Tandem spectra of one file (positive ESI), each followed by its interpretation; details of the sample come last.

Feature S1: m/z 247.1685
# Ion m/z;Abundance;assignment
124.0882;1000;C6H10N3+
148.0883;212;C8H10N3+ loss of C4H9N3
107.0612;137;C6H7N2+
165.1164;61;
109.0665;59;
83.0624;53;
Assignment: Best ion formula, uncertain: C12H19N6+. It comes off at 8.7 min.

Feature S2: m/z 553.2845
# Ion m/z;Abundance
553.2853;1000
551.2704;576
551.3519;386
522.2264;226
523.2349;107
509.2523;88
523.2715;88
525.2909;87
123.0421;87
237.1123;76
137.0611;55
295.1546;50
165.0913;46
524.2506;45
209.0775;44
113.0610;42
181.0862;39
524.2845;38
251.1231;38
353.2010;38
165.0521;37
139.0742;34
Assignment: Precursor loses CO to 525.2909. Fragments with one fitting formula: 113.0610 C6H9O2+. No confident formula. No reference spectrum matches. It comes off at 7.0 min.

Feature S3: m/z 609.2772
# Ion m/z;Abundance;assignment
609.2740;1000;C35H37N4O6+ (precursor)
591.2662;378;C35H35N4O5+ loss of H2O
531.2468;229;
592.2641;160;
559.2402;148;C34H31N4O4+ loss of CH6O2
193.0846;118;C6H13N2O5+
532.2526;107;
560.2385;88;
533.2501;85;C34H33N2O4+ loss of CH4N2O2
181.0863;82;C10H13O3+
550.2668;80;
593.2753;76;
477.2306;70;
485.2361;66;
561.2551;65;C34H33N4O4+ loss of CH4O2
123.0421;63;
195.1035;62;C11H15O3+
237.1144;62;
307.1522;61;C24H19+
515.2498;56;
549.2584;54;
323.1505;50;
Assignment: Best ion formula, uncertain: C35H37N4O6+. A better scan would help confirm this. It comes off at 8.0 min.

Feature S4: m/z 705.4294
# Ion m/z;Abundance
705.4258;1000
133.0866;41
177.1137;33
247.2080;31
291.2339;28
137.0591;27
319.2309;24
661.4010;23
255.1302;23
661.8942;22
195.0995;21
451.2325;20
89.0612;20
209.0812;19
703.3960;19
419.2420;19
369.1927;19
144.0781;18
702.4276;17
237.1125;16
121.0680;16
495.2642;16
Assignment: [M+H-H2O]+ of C32H66O17; a weak lead is HO-PEG16-OH, OCCOCCOCCOCCOCCOCCOCCOCCOCCOCCOCCOCCOCCOCCOCCOCCO or something close to it. It comes off at 6.9 min.

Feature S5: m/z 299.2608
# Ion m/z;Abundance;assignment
81.0719;1000;
141.1284;999;C9H17O+
95.0867;874;C7H11+
109.1027;672;C8H13+
123.1179;623;C9H15+
71.0876;477;
107.0871;416;C8H11+
133.1030;368;C10H13+
79.0563;346;
147.1182;319;C11H15+
91.0558;265;C7H7+
83.0873;245;
97.1026;195;C7H13+
245.2294;187;C18H29+ loss of 3 H2O
67.0562;182;
161.1324;178;C12H17+
105.0713;165;C8H9+
93.0704;163;C7H9+
169.1594;160;C11H21O+
119.0864;158;C9H11+
69.0723;152;
121.1023;138;C9H13+
Assignment: The ion is C18H35O3+. It comes off at 7.3 min.

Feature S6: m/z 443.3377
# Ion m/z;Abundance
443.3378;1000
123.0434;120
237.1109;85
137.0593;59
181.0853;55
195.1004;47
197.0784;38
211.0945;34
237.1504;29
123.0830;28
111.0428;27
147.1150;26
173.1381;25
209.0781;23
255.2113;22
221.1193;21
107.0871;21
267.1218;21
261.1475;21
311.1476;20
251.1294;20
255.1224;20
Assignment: Fragments with one fitting formula: 107.0871 C8H11+. No confident formula. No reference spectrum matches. It comes off at 7.5 min.

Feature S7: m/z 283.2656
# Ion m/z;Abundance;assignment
121.1027;1000;C9H13+
107.0867;913;C8H11+
135.1189;886;C10H15+
95.0870;867;C7H11+
93.0711;856;C7H9+
83.0872;771;C6H11+
97.1027;711;C7H13+
97.0660;622;C6H9O+
149.1340;616;C11H17+
81.0719;589;
109.1024;484;C8H13+
69.0718;425;
111.0819;350;C7H11O+
79.0554;341;C6H7+
163.1490;335;
125.0979;287;C8H13O+
139.1131;275;C9H15O+
153.1290;260;C10H17O+
91.0558;181;C7H7+
123.1183;175;C9H15+
111.1176;173;C8H15+
136.1218;156;
Assignment: Best ion formula, uncertain: C18H35O2+. A better scan would help confirm this. It comes off at 7.1 min.

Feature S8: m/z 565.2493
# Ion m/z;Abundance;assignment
565.2495;1000;C33H33N4O5+ (precursor)
506.2371;31;
267.1236;22;C14H19O5+
537.2538;21;C32H33N4O4+ loss of CO
493.2623;19;C31H33N4O2+ loss of C2O3
521.2576;16;C32H33N4O3+ loss of CO2
507.2425;10;
539.2749;9;
550.2303;9;
492.2220;8;C32H30NO4+ loss of CH3N3O
478.2433;6;C32H32NO3+ loss of CHN3O2
477.2287;6;
123.0437;6;
538.2612;6;
493.2227;6;
197.0807;6;
209.0776;6;
271.1190;6;C14H15N4O2+
563.3798;6;
269.1390;6;C14H21O5+
522.2261;5;C31H30N4O4+•
495.2706;5;
Assignment: Best ion formula, uncertain: C33H33N4O5+. A better scan would help confirm this. It comes off at 7.0 min.

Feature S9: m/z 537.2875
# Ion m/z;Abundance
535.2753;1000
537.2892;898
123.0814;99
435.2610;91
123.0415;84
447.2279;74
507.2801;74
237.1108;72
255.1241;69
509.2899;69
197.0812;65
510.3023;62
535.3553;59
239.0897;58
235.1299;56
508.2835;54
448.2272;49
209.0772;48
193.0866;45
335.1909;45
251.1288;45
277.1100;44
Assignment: Best ion formula, uncertain: C33H37N4O3+. A better scan would help confirm this. It comes off at 8.5 min.

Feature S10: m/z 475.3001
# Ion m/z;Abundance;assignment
307.1125;1000;C16H20O4P+
251.0481;986;C12H12O4P+
363.1742;834;C20H28O4P+
308.1168;251;
364.1779;167;
252.0519;123;
123.0440;81;
147.1213;75;
197.0808;57;
309.1181;50;
181.0852;47;
419.2386;41;C24H36O4P+ loss of C4H8
Assignment: C28H44O4P+; most likely C28H43O4P as [M+H]+. No structure assigned. It comes off at 8.0 min.
Chance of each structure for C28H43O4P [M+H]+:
bis(2,4-ditert-butylphenyl) hydrogen phosphate, CC(C)(C)c1ccc(OP(=O)(O)Oc2ccc(C(C)(C)C)cc2C(C)(C)C)c(C(C)(C)C)c1 30%
bis(2,6-ditert-butylphenyl) hydrogen phosphate, CC(C)(C)c1cccc(C(C)(C)C)c1OP(=O)(O)Oc1c(C(C)(C)C)cccc1C(C)(C)C 7%
CC(C)(C)CC(C)(C)c1ccc(OP(=O)(O)Oc2ccc(C(C)(C)CC(C)(C)C)cc2)cc1 4%
bis(3,5-ditert-butylphenyl) hydrogen phosphate, CC(C)(C)c1cc(OP(=O)(O)Oc2cc(C(C)(C)C)cc(C(C)(C)C)c2)cc(C(C)(C)C)c1 3%
not listed 56%

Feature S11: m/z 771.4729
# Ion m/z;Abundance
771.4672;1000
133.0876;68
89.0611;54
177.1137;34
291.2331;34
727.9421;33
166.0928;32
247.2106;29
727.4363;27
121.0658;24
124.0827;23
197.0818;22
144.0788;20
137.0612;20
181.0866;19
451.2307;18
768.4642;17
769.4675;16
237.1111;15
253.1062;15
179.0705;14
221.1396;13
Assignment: Fragments with one fitting formula: 133.0876 C6H13O3+, 89.0611 C4H9O2+. Often a marker: 133.0876 (polyethylene glycol unit), 89.0611 (polyethylene glycol unit); isomers are possible. No confident formula. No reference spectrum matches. It comes off at 6.9 min.

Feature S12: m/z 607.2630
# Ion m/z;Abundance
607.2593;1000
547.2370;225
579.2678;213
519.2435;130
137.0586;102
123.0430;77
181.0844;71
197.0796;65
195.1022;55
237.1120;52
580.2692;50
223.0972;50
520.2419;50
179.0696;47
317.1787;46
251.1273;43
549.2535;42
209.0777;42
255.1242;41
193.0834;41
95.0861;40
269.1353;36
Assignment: Precursor loses CO to 579.2678. Fragments with one fitting formula: 95.0861 C7H11+. No confident formula. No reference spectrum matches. It comes off at 7.6 min.

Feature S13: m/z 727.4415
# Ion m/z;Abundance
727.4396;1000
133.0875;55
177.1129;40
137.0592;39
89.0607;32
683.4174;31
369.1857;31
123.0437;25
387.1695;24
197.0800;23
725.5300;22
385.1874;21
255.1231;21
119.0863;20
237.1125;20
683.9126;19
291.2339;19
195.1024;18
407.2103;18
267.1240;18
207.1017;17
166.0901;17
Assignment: Fragments with one fitting formula: 133.0875 C6H13O3+, 119.0863 C9H11+, 89.0607 C4H9O2+. Often a marker: 133.0875 (polyethylene glycol unit), 89.0607 (polyethylene glycol unit); isomers are possible. Tentative formulas, best first: C40H64NaO10+ (91% of fragment height). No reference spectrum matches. It comes off at 6.9 min.

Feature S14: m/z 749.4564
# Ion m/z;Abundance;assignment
749.4533;1000;C34H69O17+ (precursor)
705.4314;78;C32H65O16+ loss of C2H4O
133.0868;66;C6H13O3+
89.0612;54;C4H9O2+
177.1123;49;C8H17O4+
291.2352;30;C19H31O2+
705.9346;30;
706.4318;29;
247.2085;27;C17H27O+
121.0670;22;
123.0438;21;
747.4678;20;
188.1032;19;
137.0568;19;
124.0835;17;
329.1590;17;
165.0904;17;
221.1424;17;
683.4108;16;
196.1089;16;
419.2398;15;
407.2051;14;C29H27O2+
Assignment: Best ion formula, uncertain: C34H69O17+. A better scan would help confirm this. It comes off at 6.9 min.
Chance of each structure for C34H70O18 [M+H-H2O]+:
HO-PEG17-OH, OCCOCCOCCOCCOCCOCCOCCOCCOCCOCCOCCOCCOCCOCCOCCOCCOCCO 30%
not listed 70%

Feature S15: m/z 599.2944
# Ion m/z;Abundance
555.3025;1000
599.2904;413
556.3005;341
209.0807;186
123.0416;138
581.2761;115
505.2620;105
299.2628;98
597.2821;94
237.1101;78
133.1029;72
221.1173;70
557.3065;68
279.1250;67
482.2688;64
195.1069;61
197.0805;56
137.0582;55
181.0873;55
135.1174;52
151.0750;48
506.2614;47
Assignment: Fragments with one fitting formula: 135.1174 C10H15+, 133.1029 C10H13+. No confident formula. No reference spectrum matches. It comes off at 7.4 min.

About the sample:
Organism: Ceratotherium simum simum
Mass spectrometer: maXis
Preparation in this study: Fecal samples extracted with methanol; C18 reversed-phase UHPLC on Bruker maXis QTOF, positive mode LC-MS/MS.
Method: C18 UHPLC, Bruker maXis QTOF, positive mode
Extract: methanol
Material: feces
Dataset: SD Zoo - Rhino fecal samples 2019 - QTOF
